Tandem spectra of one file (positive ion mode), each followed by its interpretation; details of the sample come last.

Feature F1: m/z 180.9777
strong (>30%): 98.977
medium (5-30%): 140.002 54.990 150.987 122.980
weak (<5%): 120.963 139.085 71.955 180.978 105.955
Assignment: Likely inorganic or metal-containing ion. Observed at 11.3 min.

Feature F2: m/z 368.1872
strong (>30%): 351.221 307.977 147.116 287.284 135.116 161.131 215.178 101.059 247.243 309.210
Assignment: Formula: undetermined. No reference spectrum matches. Observed at 11.0 min.

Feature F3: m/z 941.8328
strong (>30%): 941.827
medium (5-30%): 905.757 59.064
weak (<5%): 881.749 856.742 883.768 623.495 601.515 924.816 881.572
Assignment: Best ion formula, uncertain: C59H109N2O6+. Another ion of the same compound would help confirm this. Observed at 10.4 min.

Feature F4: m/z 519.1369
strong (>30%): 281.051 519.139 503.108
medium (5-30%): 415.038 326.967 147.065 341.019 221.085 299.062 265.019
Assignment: Likely siloxane background ion. Observed at 11.8 min.

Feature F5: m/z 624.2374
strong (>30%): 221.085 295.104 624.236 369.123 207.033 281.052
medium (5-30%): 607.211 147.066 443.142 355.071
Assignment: Likely siloxane background ion. Observed at 8.1 min.

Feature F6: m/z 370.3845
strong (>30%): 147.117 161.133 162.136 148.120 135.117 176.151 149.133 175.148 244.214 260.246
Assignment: By mass alone: 161.133 C12H17+, 149.133 C11H17+, 147.117 C11H15+, 135.117 C10H15+. Formula: undetermined. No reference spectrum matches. Observed at 11.0 min.

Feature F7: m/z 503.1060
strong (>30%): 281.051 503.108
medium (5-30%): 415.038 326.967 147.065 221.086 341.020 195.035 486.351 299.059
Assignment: Likely siloxane background ion. Observed at 10.4 min.

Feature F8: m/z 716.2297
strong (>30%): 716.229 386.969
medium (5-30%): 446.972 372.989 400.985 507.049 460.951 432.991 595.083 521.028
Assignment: Ranked ion formulas (unconfirmed): C33H38N3O15+ (score 0.13, explains 90%); C34H42N3O10S2+ (score 0.12, explains 95%). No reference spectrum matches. Observed at 7.7 min.

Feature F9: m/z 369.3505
strong (>30%): 369.350 [C27H45+ (precursor)]
medium (5-30%): 161.133 [C12H17+] 147.118 [C11H15+] 175.147 119.087 [C9H11+] 135.117 [C10H15+] 215.181 [C16H23+] 133.102 [C10H13+] 351.178
weak (<5%): 287.276 [C21H35+]
Assignment: [M+H-H2O]+ of C27H46O; a weak lead is Cholesterol, CC(C)CCCC(C)C1CCC2C3CC=C4CC(O)CCC4(C)C3CCC12C or something close to it. Class: Steroids and steroid derivatives. Observed at 10.6 min.
Chance of each structure: CCCCCCC(C)C1CCC2C3CC=C4CC(O)CCC4(C)C3CCC12C as [M+H-H2O]+ 0.18; 5-beta-cholestan-3-beta,6-beta-diol, CC(C)CCCC(C)C1CCC2C3CC(O)C4CC(O)CCC4(C)C3CCC12C as [M+H-2H2O]+ 0.10; Cholesterol, CC(C)CCCC(C)C1CCC2C3CC=C4CC(O)CCC4(C)C3CCC12C as [M+H-H2O]+ 0.09; CC(C)CCCCCC1CCC2C3CC=C4CC(O)CCC4(C)C3CCC12C as [M+H-H2O]+ 0.06; something else 0.57

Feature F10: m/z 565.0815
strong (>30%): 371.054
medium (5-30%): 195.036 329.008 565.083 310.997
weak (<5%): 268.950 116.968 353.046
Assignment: Ranked ion formulas (unconfirmed): C27H22N2O8PS+ (score 0.13, explains 100%). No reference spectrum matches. Observed at 10.3 min.

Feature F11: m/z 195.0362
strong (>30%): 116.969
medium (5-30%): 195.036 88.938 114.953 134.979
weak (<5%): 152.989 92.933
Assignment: Likely inorganic or metal-containing ion. Observed at 7.8 min.

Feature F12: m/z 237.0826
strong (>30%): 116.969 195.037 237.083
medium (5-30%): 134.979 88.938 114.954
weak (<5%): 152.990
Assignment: Reads as calcium adduct ion (CaC8H21O3S+). Observed at 7.4 min.

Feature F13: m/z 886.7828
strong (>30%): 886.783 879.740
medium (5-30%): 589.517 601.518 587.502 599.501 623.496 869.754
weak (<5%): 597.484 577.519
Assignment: Ion formula C56H104NO6+; adduct and structure open. Observed at 10.3 min.

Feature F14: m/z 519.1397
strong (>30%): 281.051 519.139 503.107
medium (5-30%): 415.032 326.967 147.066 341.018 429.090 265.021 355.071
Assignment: Likely siloxane background ion. Observed at 10.7 min.

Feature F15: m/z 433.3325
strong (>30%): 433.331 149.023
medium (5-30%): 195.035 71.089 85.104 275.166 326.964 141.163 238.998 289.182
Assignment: By mass alone: 141.163 C10H21+. Formula: undetermined. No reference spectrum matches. Observed at 8.3 min.

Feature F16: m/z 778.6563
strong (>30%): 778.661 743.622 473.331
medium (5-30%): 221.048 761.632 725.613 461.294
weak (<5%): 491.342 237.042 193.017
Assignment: Mass differences fit NH3 to 761.632, H2O + NH3 to 743.622. Formula: undetermined. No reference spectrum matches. Observed at 11.3 min.

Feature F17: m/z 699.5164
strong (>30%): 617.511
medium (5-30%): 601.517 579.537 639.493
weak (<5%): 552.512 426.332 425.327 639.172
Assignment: Likely inorganic or metal-containing ion. Observed at 7.9 min.

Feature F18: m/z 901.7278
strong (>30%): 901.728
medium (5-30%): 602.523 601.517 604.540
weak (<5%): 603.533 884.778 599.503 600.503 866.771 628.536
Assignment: Best ion formula, uncertain: C57H98NaO6+. Observed at 10.0 min.

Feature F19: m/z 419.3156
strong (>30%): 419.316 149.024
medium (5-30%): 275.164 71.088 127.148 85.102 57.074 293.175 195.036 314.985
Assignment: Ranked ion formulas (unconfirmed): C26H43O4+ (score 0.57, explains 50%). If right, neutral C26H42O4, [M+H]+. Assuming C26H43O4+: fragment formulas: 293.175 C17H25O4+, 275.164 C17H23O3+, 149.024 C8H5O3+, 127.148 C9H19+, 85.102 C6H13+. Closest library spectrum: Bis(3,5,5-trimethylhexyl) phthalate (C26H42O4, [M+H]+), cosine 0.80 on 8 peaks; too weak to name it. Observed at 7.8 min.

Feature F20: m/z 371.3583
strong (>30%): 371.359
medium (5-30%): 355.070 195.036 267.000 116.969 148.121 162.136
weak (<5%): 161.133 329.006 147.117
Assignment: By mass alone: 161.133 C12H17+, 147.117 C11H15+. Formula: undetermined. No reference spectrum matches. Observed at 11.0 min.

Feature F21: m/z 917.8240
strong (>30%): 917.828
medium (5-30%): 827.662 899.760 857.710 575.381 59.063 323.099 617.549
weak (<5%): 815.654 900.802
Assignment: Best ion formula, uncertain: C57H109N2O6+. Another ion of the same compound would help confirm this. Observed at 10.5 min.

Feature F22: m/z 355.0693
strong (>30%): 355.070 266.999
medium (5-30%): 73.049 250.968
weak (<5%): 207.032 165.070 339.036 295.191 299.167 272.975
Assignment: Likely siloxane background ion. Observed at 9.8 min.

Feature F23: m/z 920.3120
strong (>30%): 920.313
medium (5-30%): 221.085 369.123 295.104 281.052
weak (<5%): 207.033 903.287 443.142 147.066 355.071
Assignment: Likely siloxane background ion. Observed at 9.6 min.

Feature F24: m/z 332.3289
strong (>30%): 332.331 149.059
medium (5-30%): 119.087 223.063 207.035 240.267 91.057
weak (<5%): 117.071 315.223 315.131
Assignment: By mass alone: 117.071 C9H9+. Formula: undetermined. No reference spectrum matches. Observed at 10.6 min.

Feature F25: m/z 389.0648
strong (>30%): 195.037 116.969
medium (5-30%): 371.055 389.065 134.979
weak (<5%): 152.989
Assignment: The ion at 195.037 would be the monomer if this is a proton-bound dimer. Mass differences fit H2O to 371.055. Ranked ion formulas (unconfirmed): C19H13F3N2O2P+ (score 0.47, explains 96%). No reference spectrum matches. Observed at 7.8 min.

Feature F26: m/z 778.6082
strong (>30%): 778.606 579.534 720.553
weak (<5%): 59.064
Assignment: Best ion formula, uncertain: C44H86NNaO6P+. Another ion of the same compound would help confirm this. Observed at 7.2 min.

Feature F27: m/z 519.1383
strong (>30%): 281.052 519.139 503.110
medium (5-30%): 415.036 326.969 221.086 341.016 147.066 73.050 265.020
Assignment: Likely siloxane background ion. Observed at 9.8 min.

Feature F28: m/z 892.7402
strong (>30%): 892.745 [C57H98NO6+ (precursor)] 827.660 857.710 [C57H93O5+] 593.543
medium (5-30%): 591.533 [C38H71O4+] 592.538 605.545 575.380 604.538 323.100
Assignment: Best ion formula, uncertain: C57H98NO6+. This spectrum alone may not be enough to confirm it. Observed at 10.7 min.

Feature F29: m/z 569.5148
strong (>30%): 551.503 [C35H67O4+] 313.274 [C19H37O3+]
medium (5-30%): 195.038 329.009 511.296
weak (<5%): 551.571 513.398 523.959 509.237 461.946
Assignment: Best ion formula, uncertain: C35H69O5+. Observed at 7.8 min.

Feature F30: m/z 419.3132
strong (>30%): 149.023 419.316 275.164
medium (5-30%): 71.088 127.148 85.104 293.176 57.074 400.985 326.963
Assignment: By mass alone: 127.148 C9H19+. Ranked ion formulas (unconfirmed): C26H43O4+ (score 0.32, explains 43%). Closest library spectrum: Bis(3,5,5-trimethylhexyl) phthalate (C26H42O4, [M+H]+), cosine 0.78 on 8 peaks; too weak to name it. Observed at 7.4 min.

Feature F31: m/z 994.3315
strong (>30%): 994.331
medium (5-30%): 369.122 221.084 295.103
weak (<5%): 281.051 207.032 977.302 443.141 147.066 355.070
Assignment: Likely siloxane background ion. Observed at 9.8 min.

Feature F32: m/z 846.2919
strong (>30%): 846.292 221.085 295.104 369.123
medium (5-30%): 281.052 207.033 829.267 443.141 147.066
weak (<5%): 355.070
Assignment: Likely siloxane background ion. Observed at 9.3 min.

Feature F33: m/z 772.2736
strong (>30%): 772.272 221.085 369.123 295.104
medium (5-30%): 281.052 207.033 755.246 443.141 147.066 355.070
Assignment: Likely siloxane background ion. Observed at 8.9 min.

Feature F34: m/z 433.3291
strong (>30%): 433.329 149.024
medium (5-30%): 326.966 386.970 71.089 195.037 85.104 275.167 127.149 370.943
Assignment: Ion formula C27H45O4+; adduct and structure open. Observed at 7.4 min.

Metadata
Sample origin: Homo sapiens
Run details: run type: standard
Data set: Metabolomics Workbench ST000662 - GNPS - Lipidomics of hormone-sensitive lipase variants
Accession: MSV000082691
